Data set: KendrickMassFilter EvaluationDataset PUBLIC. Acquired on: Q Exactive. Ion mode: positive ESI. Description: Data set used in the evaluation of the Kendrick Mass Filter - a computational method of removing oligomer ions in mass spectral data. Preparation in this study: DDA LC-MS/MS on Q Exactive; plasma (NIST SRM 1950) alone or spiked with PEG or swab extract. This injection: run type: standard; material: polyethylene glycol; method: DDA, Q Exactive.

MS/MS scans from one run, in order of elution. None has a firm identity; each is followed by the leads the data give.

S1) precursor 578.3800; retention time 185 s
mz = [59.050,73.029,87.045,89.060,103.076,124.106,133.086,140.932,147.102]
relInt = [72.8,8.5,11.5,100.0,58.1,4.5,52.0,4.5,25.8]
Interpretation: Ranked ion formulas (unconfirmed): C29H57NO8P+, score 0.10. By mass alone: 147.102 C7H15O3+, 133.086 C6H13O3+, 103.076 C5H11O2+, 89.060 C4H9O2+, 87.045 C4H7O2+, 73.029 C3H5O2+, 59.050 C3H7O+.

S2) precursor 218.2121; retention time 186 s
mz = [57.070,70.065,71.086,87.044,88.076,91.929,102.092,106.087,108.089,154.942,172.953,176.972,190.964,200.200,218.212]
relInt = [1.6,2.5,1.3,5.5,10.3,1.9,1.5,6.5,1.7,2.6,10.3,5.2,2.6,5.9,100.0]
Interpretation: Ion formula C12H28NO2+; adduct and structure open. Likely class: Fatty Acyls. (p = 1.00).
Peaks: 57.070 C4H9+ | 71.086 C5H11+ | 87.044 C4H7O2+ | 200.200 C12H26NO+ | 218.212 C12H28NO2+ (precursor)

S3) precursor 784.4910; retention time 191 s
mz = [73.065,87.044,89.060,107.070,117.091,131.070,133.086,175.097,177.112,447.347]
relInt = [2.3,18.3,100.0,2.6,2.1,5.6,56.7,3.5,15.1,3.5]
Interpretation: Likely HO-PEG17-OH, OCCOCCOCCOCCOCCOCCOCCOCCOCCOCCOCCOCCOCCOCCOCCOCCOCCO (C34H70O18, [M+NH4]+). Likely class: Organooxygen compounds. (p = 0.87).
Ranked candidates for C34H70O18 [M+NH4]+: HO-PEG17-OH, OCCOCCOCCOCCOCCOCCOCCOCCOCCOCCOCCOCCOCCOCCOCCOCCOCCO 87% | none of these 13%
Peaks: 87.044 C4H7O2+ | 89.060 C4H9O2+ (piece *CCOCCO) | 131.070 C6H11O3+ | 133.086 C6H13O3+ (piece *CCOCCOCCO) | 177.112 C8H17O4+ (piece *CCOCCOCCOCCO)

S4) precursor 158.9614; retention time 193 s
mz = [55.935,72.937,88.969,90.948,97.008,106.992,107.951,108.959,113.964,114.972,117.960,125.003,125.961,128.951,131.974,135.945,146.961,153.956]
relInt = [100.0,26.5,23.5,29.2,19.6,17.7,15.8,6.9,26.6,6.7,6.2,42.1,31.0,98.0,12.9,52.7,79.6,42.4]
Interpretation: Reads as inorganic or metal-containing ion. (p = 0.80)

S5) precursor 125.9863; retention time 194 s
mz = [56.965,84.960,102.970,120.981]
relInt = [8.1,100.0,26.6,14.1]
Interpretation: Reads as calcium adduct ion (CaC3H4NO2+). (p = 0.65)

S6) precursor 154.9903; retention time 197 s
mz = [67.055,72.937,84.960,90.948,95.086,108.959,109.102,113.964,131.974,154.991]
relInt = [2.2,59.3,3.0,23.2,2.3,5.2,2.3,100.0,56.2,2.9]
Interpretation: Reads as inorganic or metal-containing ion. (p = 0.80)

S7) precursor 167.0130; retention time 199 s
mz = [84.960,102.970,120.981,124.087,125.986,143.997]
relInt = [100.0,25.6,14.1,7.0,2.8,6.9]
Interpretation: Reads as calcium adduct ion (CaC5H7N2O2+). (p = 0.89)

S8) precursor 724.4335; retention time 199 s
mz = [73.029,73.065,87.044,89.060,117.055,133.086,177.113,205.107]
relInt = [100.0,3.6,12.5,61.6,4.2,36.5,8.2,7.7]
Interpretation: Ion C31H66NO17+, likely [M+NH4]+ of C31H62O17; structure open. Likely class: Carboxylic acids and derivatives. (p = 0.82).
Ranked candidates for C31H62O17 [M+NH4]+: O=C(O)CCOCCOCCOCCOCCOCCOCCOCCOCCOCCOCCOCCOCCOCCOCCO 15% | O=COCCOCCOCCOCCOCCOCCOCCOCCOCCOCCOCCOCCOCCOCCOCCO (in silico) 10% | COC(=O)COCCOCCOCCOCCOCCOCCOCCOCCOCCOCCOCCOCCOCCOCCO 8% | none of these 67%
Peaks: 73.029 C3H5O2+ | 87.044 C4H7O2+ | 89.060 C4H9O2+ | 117.055 C5H9O3+ | 133.086 C6H13O3+ | 177.113 C8H17O4+ | 205.107 C9H17O5+

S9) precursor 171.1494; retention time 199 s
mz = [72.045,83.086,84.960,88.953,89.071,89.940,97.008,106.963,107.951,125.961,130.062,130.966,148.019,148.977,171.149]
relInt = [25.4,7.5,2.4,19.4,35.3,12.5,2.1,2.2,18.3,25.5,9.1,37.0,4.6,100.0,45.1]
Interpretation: Tentative composition C9H19N2O+. Some main peaks are unassigned, so the spectrum may be mixed.

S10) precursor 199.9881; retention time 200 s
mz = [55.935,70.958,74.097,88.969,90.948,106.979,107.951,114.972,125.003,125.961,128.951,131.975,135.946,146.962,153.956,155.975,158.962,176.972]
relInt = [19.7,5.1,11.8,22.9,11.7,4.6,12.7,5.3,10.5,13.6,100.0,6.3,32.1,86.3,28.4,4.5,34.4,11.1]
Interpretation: Reads as inorganic or metal-containing ion. (p = 0.80)

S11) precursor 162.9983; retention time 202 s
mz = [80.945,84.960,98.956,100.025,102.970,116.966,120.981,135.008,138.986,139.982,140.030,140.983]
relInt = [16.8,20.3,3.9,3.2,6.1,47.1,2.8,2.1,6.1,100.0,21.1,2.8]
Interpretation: Reads as inorganic or metal-containing ion. A better scan would help confirm this. (p = 0.78)

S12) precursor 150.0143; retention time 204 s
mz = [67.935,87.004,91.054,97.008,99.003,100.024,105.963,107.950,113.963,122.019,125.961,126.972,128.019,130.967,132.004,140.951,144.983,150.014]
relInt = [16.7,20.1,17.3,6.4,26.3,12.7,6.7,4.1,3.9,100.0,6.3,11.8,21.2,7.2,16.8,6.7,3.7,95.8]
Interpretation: Precursor loses H2O to 132.004, CO to 122.019.

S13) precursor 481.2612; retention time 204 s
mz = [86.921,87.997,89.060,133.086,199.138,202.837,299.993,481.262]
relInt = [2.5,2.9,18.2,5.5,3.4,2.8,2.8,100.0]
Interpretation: By mass alone: 133.086 C6H13O3+, 89.060 C4H9O2+.

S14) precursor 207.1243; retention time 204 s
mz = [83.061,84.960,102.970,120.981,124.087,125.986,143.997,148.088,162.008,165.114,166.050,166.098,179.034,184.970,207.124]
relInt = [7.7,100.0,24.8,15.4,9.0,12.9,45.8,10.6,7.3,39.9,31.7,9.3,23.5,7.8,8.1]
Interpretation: Tentative composition C10H15N4O+. This spectrum alone may not be enough to confirm it. Some main peaks are unassigned, so the spectrum may be mixed.

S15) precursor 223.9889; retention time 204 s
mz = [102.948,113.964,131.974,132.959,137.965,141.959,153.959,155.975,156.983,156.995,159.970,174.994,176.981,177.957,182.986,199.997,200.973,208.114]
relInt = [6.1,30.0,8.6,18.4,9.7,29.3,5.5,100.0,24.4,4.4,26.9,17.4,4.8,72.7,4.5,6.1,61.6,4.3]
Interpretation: Reads as inorganic or metal-containing ion. (p = 0.80)

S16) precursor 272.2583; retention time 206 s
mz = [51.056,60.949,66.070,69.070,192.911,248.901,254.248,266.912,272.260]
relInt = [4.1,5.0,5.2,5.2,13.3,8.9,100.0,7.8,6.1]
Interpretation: Ion C16H34NO2+, likely [M+H]+ of C16H33NO2; structure open. (p = 0.85).
Peaks: 69.070 C5H9+ | 254.248 C16H32NO+ | 272.260 C16H34NO2+ (precursor)

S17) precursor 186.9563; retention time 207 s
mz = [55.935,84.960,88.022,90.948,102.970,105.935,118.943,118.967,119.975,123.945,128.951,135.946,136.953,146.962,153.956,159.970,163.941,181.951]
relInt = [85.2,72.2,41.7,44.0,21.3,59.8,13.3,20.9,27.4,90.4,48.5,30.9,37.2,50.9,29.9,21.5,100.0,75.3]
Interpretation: Reads as inorganic or metal-containing ion. (p = 0.80)

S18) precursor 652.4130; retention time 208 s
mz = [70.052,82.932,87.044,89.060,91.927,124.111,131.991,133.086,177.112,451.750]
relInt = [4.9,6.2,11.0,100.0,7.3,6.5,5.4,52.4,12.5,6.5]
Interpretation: Likely HO-PEG14-OH, OCCOCCOCCOCCOCCOCCOCCOCCOCCOCCOCCOCCOCCOCCO or a close isomer (C28H58O15, [M+NH4]+). Likely class: Organooxygen compounds. (p = 0.80).
Ranked candidates for C28H58O15 [M+NH4]+: HO-PEG14-OH, OCCOCCOCCOCCOCCOCCOCCOCCOCCOCCOCCOCCOCCOCCO 42% | none of these 58%
Peaks: 87.044 C4H7O2+ | 89.060 C4H9O2+ | 133.086 C6H13O3+ | 177.112 C8H17O4+

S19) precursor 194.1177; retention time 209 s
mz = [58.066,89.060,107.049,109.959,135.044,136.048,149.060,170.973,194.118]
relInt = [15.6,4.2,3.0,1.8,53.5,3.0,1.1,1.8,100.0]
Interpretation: Ion C11H16NO2+, likely [M]+ of C11H16NO2; structure open. (p = 0.87).
Ranked candidates for C11H16NO2 [M]+: (4-carboxyphenyl)methyl-trimethylazanium, C[N+](C)(C)Cc1ccc(C(=O)O)cc1 52% | (3-carboxyphenyl)methyl-trimethylazanium, C[N+](C)(C)Cc1cccc(C(=O)O)c1 6% | none of these 42%
Peaks: 58.066 C3H8N+ | 107.049 C7H7O+ | 135.044 C8H7O2+ | 194.118 C11H16NO2+ (precursor)

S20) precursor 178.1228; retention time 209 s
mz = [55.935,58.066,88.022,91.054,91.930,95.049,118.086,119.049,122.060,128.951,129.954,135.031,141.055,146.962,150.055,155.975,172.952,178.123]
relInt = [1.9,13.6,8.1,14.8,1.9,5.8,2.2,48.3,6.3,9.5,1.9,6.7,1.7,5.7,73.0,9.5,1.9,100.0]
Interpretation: Ion C11H16NO+, likely [M+H]+ of C11H15NO; structure open.

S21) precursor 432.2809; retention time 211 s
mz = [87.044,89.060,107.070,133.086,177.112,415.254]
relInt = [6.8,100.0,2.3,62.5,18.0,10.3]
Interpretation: Tentatively Nonaethylene glycol, OCCOCCOCCOCCOCCOCCOCCOCCOCCO (C18H38O10, [M+NH4]+). Likely class: Organooxygen compounds. (p = 0.50).
Ranked candidates for C18H38O10 [M+NH4]+: Nonaethylene glycol, OCCOCCOCCOCCOCCOCCOCCOCCOCCO 50% | none of these 50%
Peaks: 87.044 C4H7O2+ | 89.060 C4H9O2+ | 133.086 C6H13O3+ | 177.112 C8H17O4+ | 415.254 C18H39O10+

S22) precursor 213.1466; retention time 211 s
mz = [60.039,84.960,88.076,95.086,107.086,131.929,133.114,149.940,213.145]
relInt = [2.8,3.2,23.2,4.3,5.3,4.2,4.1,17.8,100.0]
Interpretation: Ion formula C10H22NaO3+; adduct and structure open. This ion alone may not settle the call.

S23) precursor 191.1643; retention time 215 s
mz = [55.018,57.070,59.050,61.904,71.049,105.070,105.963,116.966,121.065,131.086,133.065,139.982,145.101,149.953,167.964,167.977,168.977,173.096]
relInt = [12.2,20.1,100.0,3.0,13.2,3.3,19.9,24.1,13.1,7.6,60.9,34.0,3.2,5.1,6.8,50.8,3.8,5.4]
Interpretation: Ion C10H23O3+, likely [M+H]+ of C10H22O3; structure open. Some main peaks are unassigned, so the spectrum may be mixed.

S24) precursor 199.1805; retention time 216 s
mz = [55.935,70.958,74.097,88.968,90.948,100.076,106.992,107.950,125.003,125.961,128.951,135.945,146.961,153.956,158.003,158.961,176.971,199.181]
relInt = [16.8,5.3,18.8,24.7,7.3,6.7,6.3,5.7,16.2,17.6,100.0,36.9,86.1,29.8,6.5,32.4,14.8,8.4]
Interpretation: Tentative composition C11H23N2O+. This spectrum alone may not be enough to confirm it. Some main peaks are unassigned, so the spectrum may be mixed.

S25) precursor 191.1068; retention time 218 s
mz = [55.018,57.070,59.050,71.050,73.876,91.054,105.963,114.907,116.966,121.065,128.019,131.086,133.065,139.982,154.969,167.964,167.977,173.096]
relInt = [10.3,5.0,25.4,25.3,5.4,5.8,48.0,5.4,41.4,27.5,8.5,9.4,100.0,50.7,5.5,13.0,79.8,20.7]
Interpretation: Tentative composition C12H15O2+. Some main peaks are unassigned, so the spectrum may be mixed.
